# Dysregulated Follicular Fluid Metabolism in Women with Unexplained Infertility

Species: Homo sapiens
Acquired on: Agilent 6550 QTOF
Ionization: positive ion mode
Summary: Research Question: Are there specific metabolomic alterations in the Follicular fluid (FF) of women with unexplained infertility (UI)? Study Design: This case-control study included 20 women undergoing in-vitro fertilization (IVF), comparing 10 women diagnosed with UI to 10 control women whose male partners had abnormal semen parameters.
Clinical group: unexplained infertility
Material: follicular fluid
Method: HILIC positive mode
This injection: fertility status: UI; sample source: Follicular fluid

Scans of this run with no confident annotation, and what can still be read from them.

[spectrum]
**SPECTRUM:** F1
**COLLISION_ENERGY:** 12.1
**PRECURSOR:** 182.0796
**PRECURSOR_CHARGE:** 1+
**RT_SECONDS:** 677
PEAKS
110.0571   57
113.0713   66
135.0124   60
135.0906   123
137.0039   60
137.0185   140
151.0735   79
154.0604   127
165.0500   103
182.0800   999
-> No annotation.

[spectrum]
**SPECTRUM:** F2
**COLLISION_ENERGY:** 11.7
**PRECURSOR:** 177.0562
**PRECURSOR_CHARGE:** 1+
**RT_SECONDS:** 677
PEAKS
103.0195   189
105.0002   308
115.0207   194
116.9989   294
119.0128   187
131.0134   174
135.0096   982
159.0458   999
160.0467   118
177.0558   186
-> Likely aluminium adduct ion: AlC5H12NO4+. Estimated probability 0.73.

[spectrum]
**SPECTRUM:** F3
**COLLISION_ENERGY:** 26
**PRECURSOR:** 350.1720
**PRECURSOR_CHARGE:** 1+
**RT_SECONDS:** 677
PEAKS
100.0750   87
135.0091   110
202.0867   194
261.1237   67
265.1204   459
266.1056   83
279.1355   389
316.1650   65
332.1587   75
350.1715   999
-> Fragments with one fitting formula: 100.0750 C5H10NO+.

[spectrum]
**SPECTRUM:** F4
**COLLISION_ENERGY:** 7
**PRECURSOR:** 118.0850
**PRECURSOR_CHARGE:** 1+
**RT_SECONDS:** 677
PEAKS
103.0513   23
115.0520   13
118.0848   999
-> Ion formula C5H12NO2+; adduct and structure open. A better scan would help confirm this.

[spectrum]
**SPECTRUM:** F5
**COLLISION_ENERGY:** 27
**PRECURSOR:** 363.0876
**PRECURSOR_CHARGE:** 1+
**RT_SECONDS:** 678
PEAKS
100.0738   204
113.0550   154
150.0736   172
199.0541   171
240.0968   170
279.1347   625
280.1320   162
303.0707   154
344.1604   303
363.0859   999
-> No confident match or formula.

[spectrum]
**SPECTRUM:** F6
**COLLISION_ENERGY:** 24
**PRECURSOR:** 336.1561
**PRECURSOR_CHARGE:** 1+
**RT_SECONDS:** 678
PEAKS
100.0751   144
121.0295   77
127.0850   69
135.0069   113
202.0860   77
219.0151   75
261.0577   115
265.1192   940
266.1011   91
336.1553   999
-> Fragments with one fitting formula: 127.0850 C6H11N2O+, 100.0751 C5H10NO+.

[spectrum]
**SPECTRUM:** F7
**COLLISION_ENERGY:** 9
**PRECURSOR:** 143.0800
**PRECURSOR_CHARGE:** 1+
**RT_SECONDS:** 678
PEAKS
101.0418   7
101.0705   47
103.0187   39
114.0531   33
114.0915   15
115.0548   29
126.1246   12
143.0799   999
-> Tentative composition C6H11N2O2+. May be an in-source fragment.

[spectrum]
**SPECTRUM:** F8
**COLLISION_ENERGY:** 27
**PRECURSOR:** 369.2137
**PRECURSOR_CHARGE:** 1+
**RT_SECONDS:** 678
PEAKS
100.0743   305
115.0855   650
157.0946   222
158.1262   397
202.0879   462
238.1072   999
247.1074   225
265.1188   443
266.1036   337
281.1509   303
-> Fragments with one fitting formula: 115.0855 C5H11N2O+, 100.0743 C5H10NO+.

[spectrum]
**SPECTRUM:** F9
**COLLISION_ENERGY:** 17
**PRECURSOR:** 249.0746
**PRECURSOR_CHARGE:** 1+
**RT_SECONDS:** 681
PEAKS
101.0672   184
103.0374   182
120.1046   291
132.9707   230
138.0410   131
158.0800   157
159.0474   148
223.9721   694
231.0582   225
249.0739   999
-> Fragments with one fitting formula: 158.0800 C7H12NO3+.

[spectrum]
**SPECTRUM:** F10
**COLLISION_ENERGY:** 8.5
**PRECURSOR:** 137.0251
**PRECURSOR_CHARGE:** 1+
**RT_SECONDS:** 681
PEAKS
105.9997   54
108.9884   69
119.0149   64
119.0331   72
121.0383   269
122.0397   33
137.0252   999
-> Neutral losses: H2O to 119.0149.

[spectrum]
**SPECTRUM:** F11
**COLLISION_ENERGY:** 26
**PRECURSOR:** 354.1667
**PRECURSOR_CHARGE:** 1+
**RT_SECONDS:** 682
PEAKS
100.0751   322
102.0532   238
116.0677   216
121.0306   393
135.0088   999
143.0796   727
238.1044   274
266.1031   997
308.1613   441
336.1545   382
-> Neutral losses: H2O to 336.1545, CH2O2 to 308.1613. Fragments with one fitting formula: 100.0751 C5H10NO+.

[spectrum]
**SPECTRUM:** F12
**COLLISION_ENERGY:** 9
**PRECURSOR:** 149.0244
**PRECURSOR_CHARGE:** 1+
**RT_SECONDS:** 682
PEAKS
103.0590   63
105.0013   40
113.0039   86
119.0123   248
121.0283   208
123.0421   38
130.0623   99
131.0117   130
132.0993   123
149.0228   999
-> Neutral losses: CO to 121.0283, 2 H2O to 113.0039.

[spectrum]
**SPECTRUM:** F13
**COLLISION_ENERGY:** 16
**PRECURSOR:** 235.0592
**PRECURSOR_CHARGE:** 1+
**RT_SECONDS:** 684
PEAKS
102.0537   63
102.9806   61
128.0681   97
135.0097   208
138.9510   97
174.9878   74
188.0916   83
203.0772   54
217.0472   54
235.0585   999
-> Neutral losses: H2O to 217.0472. Fragments with one fitting formula: 102.0537 C4H8NO2+.

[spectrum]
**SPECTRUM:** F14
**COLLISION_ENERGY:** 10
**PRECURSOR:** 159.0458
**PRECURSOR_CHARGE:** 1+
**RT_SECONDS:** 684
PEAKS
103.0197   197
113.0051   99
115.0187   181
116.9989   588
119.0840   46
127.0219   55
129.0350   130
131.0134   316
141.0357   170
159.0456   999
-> Neutral losses: H2O to 141.0357, C2H4 to 131.0134, CH2O to 129.0350, C3H6 to 116.9989.

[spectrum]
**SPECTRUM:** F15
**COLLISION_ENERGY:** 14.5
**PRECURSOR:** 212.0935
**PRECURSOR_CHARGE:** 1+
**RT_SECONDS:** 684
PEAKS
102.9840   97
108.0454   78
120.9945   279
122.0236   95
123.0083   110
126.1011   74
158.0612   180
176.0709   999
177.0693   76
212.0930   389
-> Neutral losses: 2 H2O to 176.0709, 3 H2O to 158.0612. Fragments with one fitting formula: 126.1011 C6H12N3+.
